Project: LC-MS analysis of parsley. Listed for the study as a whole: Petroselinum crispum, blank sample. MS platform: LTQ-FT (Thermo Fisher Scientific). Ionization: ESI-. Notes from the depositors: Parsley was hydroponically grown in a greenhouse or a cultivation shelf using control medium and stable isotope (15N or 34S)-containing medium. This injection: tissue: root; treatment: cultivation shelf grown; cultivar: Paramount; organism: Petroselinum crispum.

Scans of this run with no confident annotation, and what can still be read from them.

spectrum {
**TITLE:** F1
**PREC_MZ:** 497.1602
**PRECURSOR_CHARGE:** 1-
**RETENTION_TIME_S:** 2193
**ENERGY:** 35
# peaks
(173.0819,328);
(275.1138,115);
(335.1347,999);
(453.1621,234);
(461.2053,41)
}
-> Formula candidates: C18H29N2O14- 0.18. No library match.

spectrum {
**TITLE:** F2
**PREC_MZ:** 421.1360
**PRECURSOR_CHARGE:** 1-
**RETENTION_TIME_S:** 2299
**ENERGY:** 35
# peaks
(179.0351,226) = C9H7O4-;
(375.1312,999) = C16H23O10- (loss of CH2O2)
}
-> Tentative composition C17H25O12-.

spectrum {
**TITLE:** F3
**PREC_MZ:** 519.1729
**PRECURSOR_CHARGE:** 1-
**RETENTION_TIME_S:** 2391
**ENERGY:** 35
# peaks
(133.8958,48);
(167.0349,152) = C8H7O4-;
(212.9261,53);
(339.1068,176);
(357.1190,999) = C16H21O9- (loss of C6H10O5);
(417.4667,46);
(482.1050,40);
(482.4301,47);
(516.9773,142)
}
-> Tentative composition C22H31O14-.

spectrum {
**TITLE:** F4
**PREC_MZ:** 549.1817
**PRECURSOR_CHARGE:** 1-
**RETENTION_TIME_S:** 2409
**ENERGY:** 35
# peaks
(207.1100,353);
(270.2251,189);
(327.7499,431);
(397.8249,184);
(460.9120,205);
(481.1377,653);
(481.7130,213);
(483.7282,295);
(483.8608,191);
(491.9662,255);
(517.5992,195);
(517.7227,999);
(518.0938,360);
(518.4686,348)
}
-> Tentative composition C23H33O15-. Some main peaks are unassigned, so the spectrum may be mixed.

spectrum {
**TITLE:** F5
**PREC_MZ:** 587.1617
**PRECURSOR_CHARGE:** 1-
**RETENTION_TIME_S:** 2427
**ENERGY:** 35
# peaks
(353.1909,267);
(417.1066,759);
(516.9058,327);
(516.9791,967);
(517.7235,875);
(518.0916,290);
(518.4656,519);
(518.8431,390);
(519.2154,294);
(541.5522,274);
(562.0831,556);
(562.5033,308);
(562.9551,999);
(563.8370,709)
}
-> Tentative composition C25H31O16-. Some main peaks are unassigned, so the spectrum may be mixed.

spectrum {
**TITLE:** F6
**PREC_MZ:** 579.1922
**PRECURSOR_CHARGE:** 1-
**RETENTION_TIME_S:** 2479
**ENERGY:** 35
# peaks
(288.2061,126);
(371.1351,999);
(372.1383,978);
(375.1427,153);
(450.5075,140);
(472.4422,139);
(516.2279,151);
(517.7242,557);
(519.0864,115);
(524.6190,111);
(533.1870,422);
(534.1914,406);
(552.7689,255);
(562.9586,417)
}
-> Tentative composition C24H35O16-. Some main peaks are unassigned, so the spectrum may be mixed.

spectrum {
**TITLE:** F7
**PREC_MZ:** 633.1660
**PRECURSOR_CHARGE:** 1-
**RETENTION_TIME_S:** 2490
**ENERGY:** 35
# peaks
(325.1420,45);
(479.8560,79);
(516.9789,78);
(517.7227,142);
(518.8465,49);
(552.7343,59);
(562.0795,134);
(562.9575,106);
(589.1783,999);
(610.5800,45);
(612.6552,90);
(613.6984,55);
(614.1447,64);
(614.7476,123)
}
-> Neutral losses: CO2 to 589.1783. Formula candidates: C26H33O18- 0.37. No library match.

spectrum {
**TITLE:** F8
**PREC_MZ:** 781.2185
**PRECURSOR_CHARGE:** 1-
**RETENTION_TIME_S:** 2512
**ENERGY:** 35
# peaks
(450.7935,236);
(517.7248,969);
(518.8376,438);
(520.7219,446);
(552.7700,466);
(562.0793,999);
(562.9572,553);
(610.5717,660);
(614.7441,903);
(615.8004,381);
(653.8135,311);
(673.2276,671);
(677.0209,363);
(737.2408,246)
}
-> Tentative composition C35H41O20-. Some main peaks are unassigned, so the spectrum may be mixed.

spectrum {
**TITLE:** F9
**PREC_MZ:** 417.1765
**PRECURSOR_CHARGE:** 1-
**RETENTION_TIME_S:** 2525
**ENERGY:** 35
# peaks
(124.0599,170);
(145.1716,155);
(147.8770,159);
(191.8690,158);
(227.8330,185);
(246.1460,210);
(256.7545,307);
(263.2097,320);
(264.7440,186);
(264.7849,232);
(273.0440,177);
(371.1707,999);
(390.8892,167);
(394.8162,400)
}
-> Tentative composition C19H29O10-. Some main peaks are unassigned, so the spectrum may be mixed.

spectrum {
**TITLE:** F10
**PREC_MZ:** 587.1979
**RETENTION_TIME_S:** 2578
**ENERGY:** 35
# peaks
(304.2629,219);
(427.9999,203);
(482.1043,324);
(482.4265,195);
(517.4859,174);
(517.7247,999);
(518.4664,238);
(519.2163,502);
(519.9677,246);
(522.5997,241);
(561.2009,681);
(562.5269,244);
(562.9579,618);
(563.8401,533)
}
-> Tentative composition C26H35O15-. Some main peaks are unassigned, so the spectrum may be mixed.

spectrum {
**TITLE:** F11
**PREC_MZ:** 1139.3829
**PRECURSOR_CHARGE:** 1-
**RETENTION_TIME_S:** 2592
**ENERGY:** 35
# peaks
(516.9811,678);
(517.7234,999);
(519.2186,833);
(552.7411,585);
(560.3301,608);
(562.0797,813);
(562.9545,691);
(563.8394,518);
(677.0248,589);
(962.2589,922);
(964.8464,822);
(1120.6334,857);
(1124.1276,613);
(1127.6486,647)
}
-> Tentative composition C52H67O28-. Some main peaks are unassigned, so the spectrum may be mixed.

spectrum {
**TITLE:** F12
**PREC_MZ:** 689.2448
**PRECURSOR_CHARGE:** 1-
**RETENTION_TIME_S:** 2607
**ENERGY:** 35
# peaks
(311.0777,999) = C14H15O8-;
(377.1630,84);
(517.7281,168);
(519.2169,119);
(519.5851,86);
(560.3315,120);
(561.2026,72);
(562.9572,180);
(563.8405,119);
(610.5756,127);
(612.6563,107);
(670.2250,430) = C34H38O14-•;
(673.2261,110);
(677.0304,144)
}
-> Tentative composition C34H41O15-.

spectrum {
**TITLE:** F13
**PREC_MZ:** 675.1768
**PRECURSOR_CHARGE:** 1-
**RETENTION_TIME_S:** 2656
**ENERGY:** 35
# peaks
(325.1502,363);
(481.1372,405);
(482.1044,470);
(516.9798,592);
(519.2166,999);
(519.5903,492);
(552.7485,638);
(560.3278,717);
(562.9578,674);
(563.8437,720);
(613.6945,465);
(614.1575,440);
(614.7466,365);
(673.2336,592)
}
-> Tentative composition C28H35O19-. This ion alone may not settle the call. Some main peaks are unassigned, so the spectrum may be mixed.

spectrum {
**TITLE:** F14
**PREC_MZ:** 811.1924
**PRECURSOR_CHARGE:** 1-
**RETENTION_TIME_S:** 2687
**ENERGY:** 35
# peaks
(479.8582,90);
(516.9792,190);
(518.8391,60);
(519.2178,119);
(552.7721,151);
(560.3276,112);
(562.0807,180) = C21H22O18-•;
(562.5189,71);
(563.8403,63);
(614.7491,96);
(673.2267,129);
(675.7609,101);
(677.0312,118);
(767.2057,999) = C34H39O20- (loss of CO2)
}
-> Tentative composition C35H39O22-.
Ranked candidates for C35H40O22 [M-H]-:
  0.15 O=C(O)CC(=O)OCC1OC(Oc2ccc3c(=O)cc(-c4ccc(O)c(O)c4)oc3c2)C(OC2OCC(O)(CO)C2O)C(O)C1OC1OC(CO)C(O)C(O)C1O
  0.85 other

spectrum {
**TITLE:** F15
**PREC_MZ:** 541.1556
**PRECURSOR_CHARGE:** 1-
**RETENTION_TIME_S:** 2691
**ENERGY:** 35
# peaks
(173.8564,45);
(187.8546,64);
(203.0715,999) = C12H11O3-;
(433.2054,41);
(514.3173,75);
(517.7242,271);
(519.2162,217)
}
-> Tentative composition C24H29O14-.
